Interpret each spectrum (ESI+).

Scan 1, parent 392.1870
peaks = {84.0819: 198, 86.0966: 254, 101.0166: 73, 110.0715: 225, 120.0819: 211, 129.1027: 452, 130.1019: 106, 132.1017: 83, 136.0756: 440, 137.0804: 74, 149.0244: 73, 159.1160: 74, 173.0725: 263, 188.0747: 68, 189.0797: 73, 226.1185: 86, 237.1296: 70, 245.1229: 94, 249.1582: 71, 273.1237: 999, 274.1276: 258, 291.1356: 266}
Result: Small ions: 136.0756 C8H10NO+, 129.1027 C6H13N2O+, 110.0715 C5H8N3+, 86.0966 C5H12N+. Possible markers: 136.0756 (tyrosine immonium), 110.0715 (histidine immonium), 86.0966 (leucine or isoleucine immonium). It comes off at 2.9 min.

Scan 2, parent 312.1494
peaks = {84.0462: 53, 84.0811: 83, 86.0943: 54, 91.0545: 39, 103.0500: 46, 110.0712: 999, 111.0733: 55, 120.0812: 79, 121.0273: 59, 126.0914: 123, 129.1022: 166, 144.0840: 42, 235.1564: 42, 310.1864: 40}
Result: Ranked ion formulas (unconfirmed): C13H22N5O2S+ (79% of fragment height). Top candidate: [M+H]+ of C13H21N5O2S. Assuming C13H22N5O2S+: assigned ions: 235.1564 C12H19N4O+, 144.0840 C7H14NS+, 129.1022 C6H13N2O+, 126.0914 C7H12NO+, 120.0812 C8H10N+, 110.0712 C5H8N3+, 103.0500 C3H7N2O2+, 84.0811 C5H10N+. It comes off at 2.8 min.

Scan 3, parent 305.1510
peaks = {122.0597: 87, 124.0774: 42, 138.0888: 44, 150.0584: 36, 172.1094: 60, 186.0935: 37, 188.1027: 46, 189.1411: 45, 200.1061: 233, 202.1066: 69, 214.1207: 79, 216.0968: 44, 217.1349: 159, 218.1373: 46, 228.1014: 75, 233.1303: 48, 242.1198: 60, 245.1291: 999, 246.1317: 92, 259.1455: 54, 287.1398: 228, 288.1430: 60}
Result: C16H21N2O4+; most likely C16H20N2O4 as [M+H]+. No structure assigned. A better scan would help confirm this. It comes off at 3.6 min.
Chance of each structure for C16H20N2O4 [M+H]+: 14% CCC1=C(C=C2NC(=O)C(CCC(=O)O)=C2C)NC(=O)C1C; 13% CCC1C(=O)NC(C=C2NC(=O)C(CCC(=O)O)=C2C)=C1C; 73% not listed
Assigned peaks: 287.1398 C16H19N2O3+; 259.1455 C15H19N2O2+; 245.1291 C14H17N2O2+; 228.1014 C14H14NO2+; 122.0597 C7H8NO+

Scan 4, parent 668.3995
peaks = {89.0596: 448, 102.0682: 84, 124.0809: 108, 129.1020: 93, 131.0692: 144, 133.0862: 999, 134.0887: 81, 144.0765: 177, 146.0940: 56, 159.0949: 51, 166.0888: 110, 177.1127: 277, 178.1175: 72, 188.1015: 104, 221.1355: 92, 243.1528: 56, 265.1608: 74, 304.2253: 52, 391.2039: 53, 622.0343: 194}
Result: Small ions: 144.0765 C5H10N3O2+, 133.0862 C6H13O3+, 89.0596 C4H9O2+. Possible markers: 133.0862 (polyethylene glycol unit), 89.0596 (polyethylene glycol unit). It comes off at 4.2 min.

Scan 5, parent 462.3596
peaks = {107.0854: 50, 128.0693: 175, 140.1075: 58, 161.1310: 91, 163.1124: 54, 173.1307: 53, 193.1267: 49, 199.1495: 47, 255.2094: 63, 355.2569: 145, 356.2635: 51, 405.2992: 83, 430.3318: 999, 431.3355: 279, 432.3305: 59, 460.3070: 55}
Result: Small ions: 163.1124 C11H15O+, 140.1075 C8H14NO+, 107.0854 C8H11+. Ranked ion formulas (unconfirmed): C28H48NO4+ (38% of fragment height). It comes off at 4.6 min.

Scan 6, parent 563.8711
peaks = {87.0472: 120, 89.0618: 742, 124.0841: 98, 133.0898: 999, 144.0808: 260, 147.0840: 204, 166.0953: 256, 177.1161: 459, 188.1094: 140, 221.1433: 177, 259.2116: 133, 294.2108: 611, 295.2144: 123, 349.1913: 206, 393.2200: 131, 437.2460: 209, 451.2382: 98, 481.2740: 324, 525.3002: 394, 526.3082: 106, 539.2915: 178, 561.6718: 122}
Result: Small ions: 144.0808 C10H10N+. It comes off at 6.2 min.

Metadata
Sample origin: Homo sapiens
Instrument: maXis
Study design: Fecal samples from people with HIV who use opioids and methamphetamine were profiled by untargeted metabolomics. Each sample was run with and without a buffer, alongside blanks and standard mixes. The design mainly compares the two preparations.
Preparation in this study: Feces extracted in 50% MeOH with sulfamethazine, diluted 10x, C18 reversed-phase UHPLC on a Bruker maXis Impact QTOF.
This injection: material: feces; clinical group: HIV infection with opioid and methamphetamine addiction; extract: 50% methanol; method: C18 RP-UHPLC, Bruker maXis Impact; treatment: with buffer
Data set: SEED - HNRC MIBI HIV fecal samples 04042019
Keywords: CMI, SEED, HIV, fecal, Human
